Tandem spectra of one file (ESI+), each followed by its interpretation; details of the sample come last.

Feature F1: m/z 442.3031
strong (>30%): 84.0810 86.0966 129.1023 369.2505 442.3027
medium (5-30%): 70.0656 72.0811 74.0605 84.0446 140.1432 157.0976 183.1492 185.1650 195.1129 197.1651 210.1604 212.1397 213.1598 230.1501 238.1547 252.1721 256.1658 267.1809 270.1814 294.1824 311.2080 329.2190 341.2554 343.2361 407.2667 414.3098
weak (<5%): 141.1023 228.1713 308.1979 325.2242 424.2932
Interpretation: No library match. Formula candidates: C21H40N5O5+ 0.89. The first would be C21H39N5O5 as [M+H]+. If C21H40N5O5+: assigned ions: 407.2667 C21H35N4O4+, 369.2505 C18H33N4O4+, 341.2554 C17H33N4O3+, 329.2190 C15H29N4O4+, 325.2242 C16H29N4O3+, 311.2080 C15H27N4O3+, 308.1979 C16H26N3O3+, 294.1824 C15H24N3O3+, 270.1814 C13H24N3O3+, 256.1658 C12H22N3O3+, 238.1547 C12H20N3O2+, 230.1501 C10H20N3O3+, 228.1713 C11H22N3O2+, 213.1598 C11H21N2O2+, 212.1397 C10H18N3O2+, 210.1604 C11H20N3O+, 197.1651 C11H21N2O+, 195.1129 C10H15N2O2+, 185.1650 C10H21N2O+, 183.1492 C10H19N2O+, 157.0976 C7H13N2O2+, 140.1432 C9H18N+, 129.1023 C6H13N2O+, 86.0966 C5H12N+, 84.0810 C5H10N+, 84.0446 C4H6NO+, 74.0605 C3H8NO+, 72.0811 C4H10N+, 70.0656 C4H8N+. It comes off at 2.2 min.

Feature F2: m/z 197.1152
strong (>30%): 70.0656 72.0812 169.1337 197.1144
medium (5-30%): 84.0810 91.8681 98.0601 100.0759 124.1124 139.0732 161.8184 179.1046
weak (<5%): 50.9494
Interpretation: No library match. Formula: undetermined. Fragments with one fitting formula: 124.1124 C8H14N+, 72.0812 C4H10N+. It comes off at 2.2 min.

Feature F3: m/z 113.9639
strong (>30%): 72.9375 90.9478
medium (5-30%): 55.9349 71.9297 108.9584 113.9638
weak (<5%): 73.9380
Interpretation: Likely inorganic or metal-containing ion. It comes off at 2.3 min.

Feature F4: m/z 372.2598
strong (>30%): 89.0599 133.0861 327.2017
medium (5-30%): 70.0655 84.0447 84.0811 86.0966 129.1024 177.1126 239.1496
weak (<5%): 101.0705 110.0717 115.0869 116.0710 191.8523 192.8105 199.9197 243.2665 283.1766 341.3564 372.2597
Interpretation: Ion C16H38NO8+, likely [M+NH4]+ of C16H34O8; structure open. Likely class: Organooxygen compounds. It comes off at 2.3 min.
Chance of each structure for C16H34O8 [M+NH4]+: CCOCCOCCOCCOCCOCCOCCOCCO 0.30; CCC(O)COCCOCCOCCOCCOCCOCCO 0.05; none of these 0.65
Assigned peaks: m/z 89.0599 C4H9O2+; m/z 133.0861 C6H13O3+; m/z 177.1126 C8H17O4+; m/z 239.1496 C10H23O6+; m/z 327.2017 C14H31O8+ (loss of C2H7N); m/z 372.2597 C16H38NO8+ precursor

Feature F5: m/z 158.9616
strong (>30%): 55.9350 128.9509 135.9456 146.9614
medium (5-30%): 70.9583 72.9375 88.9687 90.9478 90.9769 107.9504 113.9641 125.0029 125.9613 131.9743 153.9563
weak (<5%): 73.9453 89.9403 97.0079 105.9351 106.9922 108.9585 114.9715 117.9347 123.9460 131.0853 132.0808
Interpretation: Likely inorganic or metal-containing ion. It comes off at 2.3 min.

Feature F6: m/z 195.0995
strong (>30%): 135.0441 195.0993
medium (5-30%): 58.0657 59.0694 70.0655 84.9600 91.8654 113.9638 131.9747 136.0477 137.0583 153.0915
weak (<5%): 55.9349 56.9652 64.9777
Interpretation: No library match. Formula: undetermined. Fragments with one fitting formula: 153.0915 C9H13O2+, 70.0655 C4H8N+, 58.0657 C3H8N+. It comes off at 2.3 min.

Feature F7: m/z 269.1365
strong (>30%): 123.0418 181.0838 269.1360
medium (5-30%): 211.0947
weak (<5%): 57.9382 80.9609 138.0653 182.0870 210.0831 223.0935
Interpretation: Tentative composition C12H22NaO5+. It comes off at 2.3 min.
Assigned peaks: m/z 123.0418 C5H8NaO2+; m/z 181.0838 C8H14NaO3+ (loss of C4H8O2); m/z 211.0947 C9H16NaO4+ (loss of C3H6O); m/z 269.1360 C12H22NaO5+ precursor

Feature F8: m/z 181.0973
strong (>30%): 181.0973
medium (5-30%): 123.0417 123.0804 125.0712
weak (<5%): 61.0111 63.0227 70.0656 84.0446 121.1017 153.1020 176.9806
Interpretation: Tentative composition C9H13N2O2+. The call may need more than this one scan. It comes off at 2.3 min.
Assigned peaks: m/z 63.0227 C5H3+; m/z 70.0656 C4H8N+; m/z 84.0446 C4H6NO+ (loss of C5H7NO); m/z 123.0804 C8H11O+ (loss of CH2N2O); m/z 125.0712 C6H9N2O+ (loss of C3H4O); m/z 153.1020 C8H13N2O+ (loss of CO); m/z 181.0973 C9H13N2O2+ precursor

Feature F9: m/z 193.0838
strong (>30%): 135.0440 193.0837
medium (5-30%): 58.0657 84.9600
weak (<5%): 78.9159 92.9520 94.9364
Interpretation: Ion formula C9H14NaO3+; adduct and structure open. This ion alone may not settle the call. It comes off at 2.4 min.

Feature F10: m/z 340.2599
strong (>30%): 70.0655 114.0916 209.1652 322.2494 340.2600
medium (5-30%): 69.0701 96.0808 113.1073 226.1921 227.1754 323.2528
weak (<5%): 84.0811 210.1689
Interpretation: Tentatively O=C1CCCCCNC(=O)CCCCCNC(=O)CCCCCN1 or a related isomer (C18H33N3O3, [M+H]+). Likely class: Lactams. It comes off at 2.5 min.
Chance of each structure for C18H33N3O3 [M+H]+: O=C1CCCCCNC(=O)CCCCCNC(=O)CCCCCN1 0.43; none of these 0.57
Assigned peaks: m/z 69.0701 C5H9+; m/z 70.0655 C4H8N+; m/z 96.0808 C6H10N+; m/z 113.1073 C6H13N2+; m/z 114.0916 C6H12NO+; m/z 209.1652 C12H21N2O+; m/z 226.1921 C12H24N3O+; m/z 227.1754 C12H23N2O2+; m/z 322.2494 C18H32N3O2+ (loss of H2O); m/z 340.2600 C18H34N3O3+ precursor

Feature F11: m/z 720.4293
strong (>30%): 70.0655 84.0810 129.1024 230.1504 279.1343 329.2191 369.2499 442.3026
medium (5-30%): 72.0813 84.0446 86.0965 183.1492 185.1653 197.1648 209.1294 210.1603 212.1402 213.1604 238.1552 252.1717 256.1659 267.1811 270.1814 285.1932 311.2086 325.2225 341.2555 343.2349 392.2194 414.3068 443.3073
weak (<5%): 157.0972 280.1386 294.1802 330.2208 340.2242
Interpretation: Tentatively CCC(C)C(NC(=O)C(NC(=O)C(CCCCN)NC(=O)C(N)C(C)O)C(C)C)C(=O)N1CCCC1C(=O)NC(Cc1ccc(O)cc1)C(=O)O or a related isomer (C35H57N7O9, [M+H]+). Likely class: Carboxylic acids and derivatives. It comes off at 2.6 min.
Chance of each structure for C35H57N7O9 [M+H]+: CCC(C)C(NC(=O)C(NC(=O)C(CCCCN)NC(=O)C(N)C(C)O)C(C)C)C(=O)N1CCCC1C(=O)NC(Cc1ccc(O)cc1)C(=O)O 0.14; none of these 0.86
Assigned peaks: m/z 70.0655 C4H8N+; m/z 72.0813 C4H10N+; m/z 84.0446 C4H6NO+; m/z 84.0810 C5H10N+; m/z 86.0965 C5H12N+; m/z 129.1024 C6H13N2O+; m/z 157.0972 C7H13N2O2+; m/z 183.1492 C10H19N2O+; m/z 185.1653 C10H21N2O+; m/z 197.1648 C11H21N2O+; m/z 209.1294 C11H17N2O2+; m/z 210.1603 C11H20N3O+; m/z 212.1402 C10H18N3O2+; m/z 213.1604 C11H21N2O2+; m/z 230.1504 C10H20N3O3+; m/z 238.1552 C12H20N3O2+; m/z 252.1717 C13H22N3O2+; m/z 256.1659 C12H22N3O3+; m/z 270.1814 C13H24N3O3+; m/z 279.1343 C14H19N2O4+; m/z 285.1932 C13H25N4O3+; m/z 311.2086 C15H27N4O3+; m/z 325.2225 C15H33O7+; m/z 329.2191 C15H29N4O4+; m/z 341.2555 C17H33N4O3+; m/z 343.2349 C16H31N4O4+

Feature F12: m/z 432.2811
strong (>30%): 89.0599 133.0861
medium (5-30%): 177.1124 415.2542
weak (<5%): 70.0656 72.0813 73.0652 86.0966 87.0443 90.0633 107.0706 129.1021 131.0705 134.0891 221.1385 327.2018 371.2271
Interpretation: [M+NH4]+ of C18H38O10, probably Nonaethylene glycol, OCCOCCOCCOCCOCCOCCOCCOCCOCCO. Likely class: Organooxygen compounds. It comes off at 2.7 min.
Chance of each structure for C18H38O10 [M+NH4]+: Nonaethylene glycol, OCCOCCOCCOCCOCCOCCOCCOCCOCCO 0.88; none of these 0.12
Assigned peaks: m/z 87.0443 C4H7O2+; m/z 89.0599 C4H9O2+; m/z 133.0861 C6H13O3+; m/z 177.1124 C8H17O4+; m/z 415.2542 C18H39O10+ (loss of NH3)

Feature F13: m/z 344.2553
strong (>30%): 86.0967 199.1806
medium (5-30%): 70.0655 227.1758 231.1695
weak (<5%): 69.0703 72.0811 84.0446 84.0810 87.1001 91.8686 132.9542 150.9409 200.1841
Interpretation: Tentatively Leu-Ile-Val, CCC(C)C(NC(=O)C(N)CC(C)C)C(=O)NC(C(=O)O)C(C)C or a related isomer (C17H33N3O4, [M+H]+). It comes off at 2.7 min.
Chance of each structure for C17H33N3O4 [M+H]+: Ile-Ile-Val, CCC(C)C(N)C(=O)NC(C(=O)NC(C(=O)O)C(C)C)C(C)CC 0.18; Leu-Ile-Val, CCC(C)C(NC(=O)C(N)CC(C)C)C(=O)NC(C(=O)O)C(C)C 0.07; Ile-Leu-Val, CCC(C)C(N)C(=O)NC(CC(C)C)C(=O)NC(C(=O)O)C(C)C 0.07; Leu-Leu-Val, CC(C)CC(N)C(=O)NC(CC(C)C)C(=O)NC(C(=O)O)C(C)C 0.05; none of these 0.63
Assigned peaks: m/z 70.0655 C4H8N+; m/z 84.0810 C5H10N+; m/z 86.0967 C5H12N+; m/z 199.1806 C11H23N2O+; m/z 227.1758 C12H23N2O2+

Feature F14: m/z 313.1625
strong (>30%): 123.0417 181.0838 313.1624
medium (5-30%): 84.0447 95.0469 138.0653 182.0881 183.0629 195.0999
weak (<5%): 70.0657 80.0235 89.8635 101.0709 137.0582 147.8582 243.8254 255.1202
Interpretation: Ion C14H26NaO6+, likely [M+Na]+ of C14H26O6; structure open. It comes off at 2.8 min.
Assigned peaks: m/z 95.0469 C4H8NaO+; m/z 123.0417 C5H8NaO2+; m/z 181.0838 C8H14NaO3+; m/z 183.0629 C7H12NaO4+; m/z 195.0999 C9H16NaO3+; m/z 255.1202 C11H20NaO5+ (loss of C3H6O); m/z 313.1624 C14H26NaO6+ precursor

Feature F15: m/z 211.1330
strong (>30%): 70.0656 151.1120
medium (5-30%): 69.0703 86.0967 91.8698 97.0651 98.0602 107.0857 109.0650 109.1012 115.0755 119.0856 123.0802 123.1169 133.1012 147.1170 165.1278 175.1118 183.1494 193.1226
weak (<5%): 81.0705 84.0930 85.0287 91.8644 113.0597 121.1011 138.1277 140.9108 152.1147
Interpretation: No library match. Formula: undetermined. Precursor loses H2O to 193.1226, CH2O2 to 165.1278, C2H4O2 to 151.1120, CH2O2 + H2O to 147.1170. Fragments with one fitting formula: 165.1278 C11H17O+, 151.1120 C10H15O+, 147.1170 C11H15+, 133.1012 C10H13+, 123.1169 C9H15+, 123.0802 C8H11O+, 119.0856 C9H11+, 115.0755 C6H11O2+, 109.1012 C8H13+, 109.0650 C7H9O+, 107.0857 C8H11+, 97.0651 C6H9O+, 86.0967 C5H12N+, 69.0703 C5H9+. Often a marker: 86.0967 (leucine or isoleucine immonium); isomers are possible. It comes off at 2.8 min.

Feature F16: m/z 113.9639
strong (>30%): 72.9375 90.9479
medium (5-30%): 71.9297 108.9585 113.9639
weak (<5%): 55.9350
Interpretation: Likely inorganic or metal-containing ion. It comes off at 2.8 min.

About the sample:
Source: Pseudomonas psychrophila
MS platform: Q Exactive
Preparation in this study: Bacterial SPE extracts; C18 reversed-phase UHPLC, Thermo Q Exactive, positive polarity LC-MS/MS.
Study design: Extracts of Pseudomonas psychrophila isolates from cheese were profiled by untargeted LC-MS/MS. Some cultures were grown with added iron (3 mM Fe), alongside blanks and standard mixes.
This injection: method: C18 RP, positive, Q Exactive
Title: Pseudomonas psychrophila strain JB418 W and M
